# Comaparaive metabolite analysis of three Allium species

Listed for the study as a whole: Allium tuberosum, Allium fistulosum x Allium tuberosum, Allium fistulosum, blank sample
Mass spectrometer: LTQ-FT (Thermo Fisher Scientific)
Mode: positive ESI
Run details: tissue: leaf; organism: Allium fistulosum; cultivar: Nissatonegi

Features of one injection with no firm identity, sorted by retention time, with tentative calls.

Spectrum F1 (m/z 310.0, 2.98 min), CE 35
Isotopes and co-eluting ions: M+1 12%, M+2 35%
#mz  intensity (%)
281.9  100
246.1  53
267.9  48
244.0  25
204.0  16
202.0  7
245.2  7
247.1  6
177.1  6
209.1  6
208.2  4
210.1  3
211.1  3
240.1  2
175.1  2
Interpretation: Likely inorganic or metal-containing ion. This scan alone may not settle the call.

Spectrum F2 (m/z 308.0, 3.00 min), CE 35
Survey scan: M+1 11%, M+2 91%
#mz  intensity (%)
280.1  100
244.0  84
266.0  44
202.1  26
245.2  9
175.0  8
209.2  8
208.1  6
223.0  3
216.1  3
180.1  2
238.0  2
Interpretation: Likely inorganic or metal-containing ion. This scan alone may not settle the call.

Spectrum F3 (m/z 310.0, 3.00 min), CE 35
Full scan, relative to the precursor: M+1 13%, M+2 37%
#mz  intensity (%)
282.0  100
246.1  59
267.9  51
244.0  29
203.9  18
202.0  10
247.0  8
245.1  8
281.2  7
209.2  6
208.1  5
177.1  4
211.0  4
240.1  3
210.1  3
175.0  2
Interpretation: Likely inorganic or metal-containing ion. This scan alone may not settle the call.

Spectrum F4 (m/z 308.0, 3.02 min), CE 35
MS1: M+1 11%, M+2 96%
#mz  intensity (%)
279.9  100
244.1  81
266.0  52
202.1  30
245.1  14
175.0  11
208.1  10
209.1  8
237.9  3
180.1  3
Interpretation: Likely inorganic or metal-containing ion. This scan alone may not settle the call.

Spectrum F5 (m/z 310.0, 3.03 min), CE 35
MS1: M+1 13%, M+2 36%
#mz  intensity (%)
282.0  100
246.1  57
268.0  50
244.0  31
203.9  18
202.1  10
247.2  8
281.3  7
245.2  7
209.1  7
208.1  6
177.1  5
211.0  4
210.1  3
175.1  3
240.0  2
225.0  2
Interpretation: Likely inorganic or metal-containing ion. This scan alone may not settle the call.

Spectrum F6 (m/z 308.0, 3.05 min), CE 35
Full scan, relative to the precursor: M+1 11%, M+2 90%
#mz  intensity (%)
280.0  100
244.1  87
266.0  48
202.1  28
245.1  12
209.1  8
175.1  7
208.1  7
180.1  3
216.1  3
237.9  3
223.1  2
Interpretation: Likely inorganic or metal-containing ion.

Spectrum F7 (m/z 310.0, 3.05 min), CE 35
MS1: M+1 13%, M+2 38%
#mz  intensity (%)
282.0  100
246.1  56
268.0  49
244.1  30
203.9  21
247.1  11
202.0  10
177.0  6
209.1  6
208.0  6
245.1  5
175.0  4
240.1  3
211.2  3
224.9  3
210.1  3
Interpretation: Likely inorganic or metal-containing ion. This scan alone may not settle the call.

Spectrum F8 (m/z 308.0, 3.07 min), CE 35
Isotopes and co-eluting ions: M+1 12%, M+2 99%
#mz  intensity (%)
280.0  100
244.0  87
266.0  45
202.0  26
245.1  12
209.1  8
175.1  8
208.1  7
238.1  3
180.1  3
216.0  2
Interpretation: Likely inorganic or metal-containing ion. This scan alone may not settle the call.

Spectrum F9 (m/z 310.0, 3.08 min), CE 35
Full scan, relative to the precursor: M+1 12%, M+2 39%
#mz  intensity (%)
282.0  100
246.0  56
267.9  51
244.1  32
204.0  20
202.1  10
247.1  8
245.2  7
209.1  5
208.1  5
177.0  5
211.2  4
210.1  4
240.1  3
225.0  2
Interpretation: Likely inorganic or metal-containing ion. This scan alone may not settle the call.

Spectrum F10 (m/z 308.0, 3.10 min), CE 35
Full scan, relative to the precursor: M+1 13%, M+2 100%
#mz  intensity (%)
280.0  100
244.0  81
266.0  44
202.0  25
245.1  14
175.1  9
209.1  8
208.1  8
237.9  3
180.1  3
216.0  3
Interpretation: Likely inorganic or metal-containing ion. This scan alone may not settle the call.

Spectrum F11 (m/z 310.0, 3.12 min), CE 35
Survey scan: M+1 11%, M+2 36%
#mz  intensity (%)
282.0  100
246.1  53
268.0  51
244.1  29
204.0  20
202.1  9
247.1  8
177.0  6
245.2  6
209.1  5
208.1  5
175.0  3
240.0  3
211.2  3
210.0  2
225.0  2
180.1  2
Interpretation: Likely inorganic or metal-containing ion. This scan alone may not settle the call.

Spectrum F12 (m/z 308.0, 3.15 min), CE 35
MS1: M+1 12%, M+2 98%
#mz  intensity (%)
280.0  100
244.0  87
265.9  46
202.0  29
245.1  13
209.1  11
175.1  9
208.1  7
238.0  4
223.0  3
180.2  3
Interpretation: Likely inorganic or metal-containing ion. This scan alone may not settle the call.

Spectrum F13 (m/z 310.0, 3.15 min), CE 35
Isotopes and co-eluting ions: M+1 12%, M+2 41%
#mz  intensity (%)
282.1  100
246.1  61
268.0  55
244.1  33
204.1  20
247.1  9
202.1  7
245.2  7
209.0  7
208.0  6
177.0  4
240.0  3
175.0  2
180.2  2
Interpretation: Likely inorganic or metal-containing ion. This scan alone may not settle the call.

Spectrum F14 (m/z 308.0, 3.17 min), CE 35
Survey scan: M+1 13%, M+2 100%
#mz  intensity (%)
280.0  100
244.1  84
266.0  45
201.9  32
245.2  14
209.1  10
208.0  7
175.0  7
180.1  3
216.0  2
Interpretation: Likely inorganic or metal-containing ion. This scan alone may not settle the call.

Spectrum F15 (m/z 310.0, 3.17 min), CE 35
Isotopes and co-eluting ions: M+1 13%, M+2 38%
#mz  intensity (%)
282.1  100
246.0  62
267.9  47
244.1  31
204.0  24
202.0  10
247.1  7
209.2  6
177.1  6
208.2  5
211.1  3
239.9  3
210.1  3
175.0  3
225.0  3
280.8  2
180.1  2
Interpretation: Likely inorganic or metal-containing ion. This scan alone may not settle the call.

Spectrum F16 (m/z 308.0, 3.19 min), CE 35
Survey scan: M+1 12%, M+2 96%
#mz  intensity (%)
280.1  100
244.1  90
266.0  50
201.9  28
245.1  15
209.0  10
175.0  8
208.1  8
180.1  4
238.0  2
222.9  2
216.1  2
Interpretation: Likely inorganic or metal-containing ion. This scan alone may not settle the call.

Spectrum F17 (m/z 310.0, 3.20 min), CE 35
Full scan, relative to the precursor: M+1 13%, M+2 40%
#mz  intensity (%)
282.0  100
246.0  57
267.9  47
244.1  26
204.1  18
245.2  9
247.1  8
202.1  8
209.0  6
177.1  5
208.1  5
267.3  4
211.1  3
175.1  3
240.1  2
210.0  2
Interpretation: Likely inorganic or metal-containing ion. This scan alone may not settle the call.

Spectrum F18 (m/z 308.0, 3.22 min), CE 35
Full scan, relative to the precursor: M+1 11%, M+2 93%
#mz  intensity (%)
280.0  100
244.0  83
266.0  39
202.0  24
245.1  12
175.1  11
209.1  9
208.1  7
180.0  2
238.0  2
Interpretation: Likely inorganic or metal-containing ion. This scan alone may not settle the call.

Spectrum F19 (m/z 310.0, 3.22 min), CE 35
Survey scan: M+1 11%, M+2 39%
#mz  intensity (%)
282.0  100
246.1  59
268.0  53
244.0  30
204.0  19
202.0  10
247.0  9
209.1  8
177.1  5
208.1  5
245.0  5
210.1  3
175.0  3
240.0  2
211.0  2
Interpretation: Likely inorganic or metal-containing ion. This scan alone may not settle the call.

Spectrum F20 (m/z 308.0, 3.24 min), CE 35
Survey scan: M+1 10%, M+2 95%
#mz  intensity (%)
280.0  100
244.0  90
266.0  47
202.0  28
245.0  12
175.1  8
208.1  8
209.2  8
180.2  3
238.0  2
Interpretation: Likely inorganic or metal-containing ion. This scan alone may not settle the call.

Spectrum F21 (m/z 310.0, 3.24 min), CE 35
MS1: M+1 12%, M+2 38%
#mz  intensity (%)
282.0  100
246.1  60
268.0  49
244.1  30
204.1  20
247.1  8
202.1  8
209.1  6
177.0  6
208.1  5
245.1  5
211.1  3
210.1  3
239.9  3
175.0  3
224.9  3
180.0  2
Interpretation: Likely inorganic or metal-containing ion. This scan alone may not settle the call.

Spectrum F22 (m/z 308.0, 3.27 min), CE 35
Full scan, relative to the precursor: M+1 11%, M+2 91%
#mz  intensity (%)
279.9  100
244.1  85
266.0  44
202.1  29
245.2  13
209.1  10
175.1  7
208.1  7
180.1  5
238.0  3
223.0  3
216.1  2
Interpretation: Likely inorganic or metal-containing ion. This scan alone may not settle the call.

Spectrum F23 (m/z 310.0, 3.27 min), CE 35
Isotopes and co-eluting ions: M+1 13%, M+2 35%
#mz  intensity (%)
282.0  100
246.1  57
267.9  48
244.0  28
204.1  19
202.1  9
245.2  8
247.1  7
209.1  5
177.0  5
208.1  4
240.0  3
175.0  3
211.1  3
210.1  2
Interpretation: Likely inorganic or metal-containing ion. This scan alone may not settle the call.

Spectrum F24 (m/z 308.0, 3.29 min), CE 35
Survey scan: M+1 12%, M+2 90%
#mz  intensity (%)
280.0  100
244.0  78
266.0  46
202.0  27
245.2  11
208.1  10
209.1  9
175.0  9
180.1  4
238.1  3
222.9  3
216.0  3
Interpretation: Likely inorganic or metal-containing ion. This scan alone may not settle the call.

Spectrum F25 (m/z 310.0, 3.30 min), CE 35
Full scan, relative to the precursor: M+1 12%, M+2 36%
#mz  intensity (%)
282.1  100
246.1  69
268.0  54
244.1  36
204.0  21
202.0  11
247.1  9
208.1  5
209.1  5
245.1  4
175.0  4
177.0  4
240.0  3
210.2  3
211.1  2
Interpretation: Likely inorganic or metal-containing ion. This scan alone may not settle the call.
